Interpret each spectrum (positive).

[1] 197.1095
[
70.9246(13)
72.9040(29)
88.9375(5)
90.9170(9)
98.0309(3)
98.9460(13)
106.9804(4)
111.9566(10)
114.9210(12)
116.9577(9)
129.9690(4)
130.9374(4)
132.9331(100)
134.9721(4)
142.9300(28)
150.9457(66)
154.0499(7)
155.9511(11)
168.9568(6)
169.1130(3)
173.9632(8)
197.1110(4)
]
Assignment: Reads as inorganic or metal-containing ion. A better scan would help confirm this. RT 9.8 min.

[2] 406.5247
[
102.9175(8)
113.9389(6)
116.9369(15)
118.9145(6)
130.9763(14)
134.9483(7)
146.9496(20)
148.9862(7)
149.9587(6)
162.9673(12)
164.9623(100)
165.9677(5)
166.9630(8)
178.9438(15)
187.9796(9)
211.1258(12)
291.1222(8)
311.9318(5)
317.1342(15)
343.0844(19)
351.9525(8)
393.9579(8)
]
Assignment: Reads as inorganic or metal-containing ion. RT 10.0 min.

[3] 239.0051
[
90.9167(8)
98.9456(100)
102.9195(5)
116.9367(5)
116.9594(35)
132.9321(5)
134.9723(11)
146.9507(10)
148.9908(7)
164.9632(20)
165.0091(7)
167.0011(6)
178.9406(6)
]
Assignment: Reads as inorganic or metal-containing ion. RT 10.0 min.

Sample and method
Organism listed for the study: Skin microbe isolates
Mass spectrometer: impact HD
Run details: material: culture extract of skin isolate; medium: TSB; setting: human skin isolate; extract: SPE HLB, 100% MeOH elution
Data set: Human Skin Microbiome Isolates
MassIVE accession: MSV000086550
